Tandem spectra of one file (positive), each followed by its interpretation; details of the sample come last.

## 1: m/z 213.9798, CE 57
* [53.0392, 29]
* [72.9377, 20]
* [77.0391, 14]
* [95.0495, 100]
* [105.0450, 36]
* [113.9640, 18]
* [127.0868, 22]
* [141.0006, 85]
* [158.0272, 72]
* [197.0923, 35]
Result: Formula: undetermined. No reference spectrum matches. The spectrum may be mixed. Retention 1.0 min.

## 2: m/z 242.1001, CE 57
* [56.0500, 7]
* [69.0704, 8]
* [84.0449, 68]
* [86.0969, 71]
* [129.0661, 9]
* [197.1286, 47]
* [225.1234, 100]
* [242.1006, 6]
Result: Composition C9H17NNaO5+; not identified further. Another ion of the same compound would help confirm this. Much of the strong signal is not assigned to this ion. The spectrum may be mixed. Retention 1.0 min.

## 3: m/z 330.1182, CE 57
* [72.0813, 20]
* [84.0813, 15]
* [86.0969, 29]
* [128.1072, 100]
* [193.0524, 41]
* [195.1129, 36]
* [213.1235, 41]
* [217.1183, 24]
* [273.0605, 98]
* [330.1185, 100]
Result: [M+H]+ of C18H18ClN3O, probably Loxapine, CN1CCN(C2=Nc3ccccc3Oc3ccc(Cl)cc32)CC1. Likely class: Benzoxazines. What was isolated is the M+2 isotope of that ion. (p = 0.89) The spectrum may be mixed. Retention 1.0 min.

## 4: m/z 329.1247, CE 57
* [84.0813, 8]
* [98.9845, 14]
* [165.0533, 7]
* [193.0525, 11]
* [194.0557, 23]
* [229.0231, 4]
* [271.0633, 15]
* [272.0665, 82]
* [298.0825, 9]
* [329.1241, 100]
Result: Losses from the precursor: CH5N to 298.0825. Composition C18H19ClN3O+; not identified further. What was isolated is the M+1 isotope of that ion. Retention 1.0 min.

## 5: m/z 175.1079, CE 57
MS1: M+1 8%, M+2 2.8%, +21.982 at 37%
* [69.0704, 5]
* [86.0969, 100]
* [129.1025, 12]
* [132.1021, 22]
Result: Losses from the precursor: HNCO to 132.1021, CH2O2 to 129.1025. Fragments: 132.1021 C6H14NO2+, 129.1025 C6H13N2O+, 86.0969 C5H12N+, 69.0704 C5H9+. [M+H]+ of C7H14N2O3; a weak lead is 2-(carbamoylamino)-3-methylpentanoic acid, CCC(C)C(NC(N)=O)C(=O)O or something close to it. (p = 0.51). Retention 1.0 min.
Chance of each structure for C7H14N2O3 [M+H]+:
- 2-(carbamoylamino)-3-methylpentanoic acid, CCC(C)C(NC(N)=O)C(=O)O 40%
- CC(C)CC(NC(N)=O)C(=O)O 4%
- something else 56%

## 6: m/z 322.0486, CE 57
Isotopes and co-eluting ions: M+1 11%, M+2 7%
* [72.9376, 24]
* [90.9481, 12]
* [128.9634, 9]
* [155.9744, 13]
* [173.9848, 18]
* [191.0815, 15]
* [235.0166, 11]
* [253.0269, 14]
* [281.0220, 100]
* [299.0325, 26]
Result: Probably not a sample metabolite as such: iron adduct ion, FeC12H16N3O4+. (p = 0.83). Retention 1.1 min.

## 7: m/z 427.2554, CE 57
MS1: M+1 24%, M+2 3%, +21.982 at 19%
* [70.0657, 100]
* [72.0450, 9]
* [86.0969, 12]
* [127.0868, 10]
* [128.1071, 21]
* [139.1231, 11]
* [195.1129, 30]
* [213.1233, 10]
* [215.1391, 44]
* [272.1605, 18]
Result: Main product ions: 215.1391 C10H19N2O3+, 195.1129 C10H15N2O2+, 70.0657 C4H8N+. Ion C20H35N4O6+, likely [M+H]+ of C20H34N4O6; structure open. Likely class: Polypeptides. (p = 0.89). Retention 1.1 min.
Chance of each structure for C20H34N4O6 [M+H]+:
- CC(=O)NC(CC(C)C)C(=O)NCC(=O)N1CCCC1C(=O)NC(C(=O)O)C(C)C (in silico) 12%
- something else 88%

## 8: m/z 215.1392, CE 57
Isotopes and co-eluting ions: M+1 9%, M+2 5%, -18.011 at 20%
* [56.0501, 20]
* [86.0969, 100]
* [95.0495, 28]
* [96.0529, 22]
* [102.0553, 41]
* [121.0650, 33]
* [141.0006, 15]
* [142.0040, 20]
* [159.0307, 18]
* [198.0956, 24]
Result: Losses from the precursor: C5H7NO3 to 86.0969. Peaks explained: 121.0650 C8H9O+, 102.0553 C4H8NO2+, 95.0495 C6H7O+, 86.0969 C5H12N+. Ion C10H19N2O3+, likely [M+H]+ of C10H18N2O3; structure open. (p = 0.76). Retention 1.1 min.

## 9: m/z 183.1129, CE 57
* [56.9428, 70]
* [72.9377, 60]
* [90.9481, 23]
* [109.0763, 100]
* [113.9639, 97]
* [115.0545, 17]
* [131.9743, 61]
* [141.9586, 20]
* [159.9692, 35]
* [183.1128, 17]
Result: Reads as inorganic or metal-containing ion. (p = 0.80) The spectrum may be mixed. Retention 1.1 min.

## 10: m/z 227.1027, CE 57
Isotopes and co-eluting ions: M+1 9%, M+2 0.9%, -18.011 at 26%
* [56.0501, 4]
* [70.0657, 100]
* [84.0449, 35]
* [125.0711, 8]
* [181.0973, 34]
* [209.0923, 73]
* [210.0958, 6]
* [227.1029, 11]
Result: Losses from the precursor: H2O to 209.0923, CH2O2 to 181.0973. Fragments: 209.0923 C10H13N2O3+, 70.0657 C4H8N+. [M+H]+ of C10H14N2O4; a weak lead is Cyclo(Pro-Glu), O=C(O)CCC1NC(=O)C2CCCN2C1=O or something close to it. (p = 0.64). Retention 1.1 min.
Chance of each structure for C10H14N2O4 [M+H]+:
- Cyclo(Pro-Glu), O=C(O)CCC1NC(=O)C2CCCN2C1=O 64%
- CC(C(=O)O)N1CC(=O)N2CCCC2C1=O 4%
- something else 32%

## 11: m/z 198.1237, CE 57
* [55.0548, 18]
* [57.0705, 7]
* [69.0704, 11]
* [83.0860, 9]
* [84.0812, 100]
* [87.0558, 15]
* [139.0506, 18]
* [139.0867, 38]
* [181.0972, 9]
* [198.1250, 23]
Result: Fragments: 139.0867 C7H11N2O+, 139.0506 C6H7N2O2+, 84.0812 C5H10N+, 55.0548 C4H7+. Best ion formula, uncertain: C9H16N3O2+. (p = 0.77) The spectrum may be mixed. Retention 1.1 min.

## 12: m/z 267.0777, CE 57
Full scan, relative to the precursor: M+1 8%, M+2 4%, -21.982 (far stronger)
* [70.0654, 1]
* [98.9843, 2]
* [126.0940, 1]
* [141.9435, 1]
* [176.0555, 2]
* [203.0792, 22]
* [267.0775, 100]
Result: Assigned ions: 203.0792 C9H12N2NaO2+, 70.0654 C4H8N+. Best ion formula, uncertain: C10H16N2NaO3S+. (p = 0.62). Retention 1.1 min.
Chance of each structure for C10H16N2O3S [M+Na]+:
- Cyclo(L-Pro-OMet), C[S+]([O-])CCC1NC(=O)C2CCCN2C1=O 37%
- something else 63%

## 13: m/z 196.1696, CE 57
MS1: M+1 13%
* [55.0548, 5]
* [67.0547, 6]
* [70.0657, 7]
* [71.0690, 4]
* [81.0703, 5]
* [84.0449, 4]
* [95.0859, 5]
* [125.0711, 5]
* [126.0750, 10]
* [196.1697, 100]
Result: Peaks explained: 81.0703 C6H9+, 70.0657 C4H8N+, 67.0547 C5H7+, 55.0548 C4H7+. Composition C12H22NO+; not identified further. (p = 1.00). Retention 1.2 min.

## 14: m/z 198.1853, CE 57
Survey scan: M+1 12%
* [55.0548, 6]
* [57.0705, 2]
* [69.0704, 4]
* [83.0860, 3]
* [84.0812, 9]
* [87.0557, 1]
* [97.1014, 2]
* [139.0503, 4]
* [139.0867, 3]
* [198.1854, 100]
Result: Peaks explained: 84.0812 C5H10N+, 69.0704 C5H9+, 55.0548 C4H7+. [M+H]+ of C12H23NO; best candidate, uncertain: Azacyclotridecan-2-one, O=C1CCCCCCCCCCCN1. (p = 0.63). Retention 1.2 min.
Chance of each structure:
- Azacyclotridecan-2-one, O=C1CCCCCCCCCCCN1 as [M+H]+ 63%
- 5-aminododecanoic acid, CCCCCCCC(N)CCCC(=O)O as [M+H-H2O]+ 3%
- something else 34%

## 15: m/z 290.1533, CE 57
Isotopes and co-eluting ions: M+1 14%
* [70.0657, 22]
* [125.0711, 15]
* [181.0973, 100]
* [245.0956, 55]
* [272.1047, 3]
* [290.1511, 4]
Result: Losses from the precursor: C2H7N to 245.0956. Best ion formula, uncertain: C12H24N3O3S+. (p = 0.62). Retention 1.2 min.

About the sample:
Instrument: Thermo Q Exactive HF hybrid Orbitrap
Sample metadata: dose: 20 µM; run type: medium control; medium: Brain Heart Infusion; material: bacterial growth medium; treatment: Loxapinesuccinate; chromatography: HILIC; ACQUITY UPLC BEH Amide (150 x 2.1mm,1.7um)
Study: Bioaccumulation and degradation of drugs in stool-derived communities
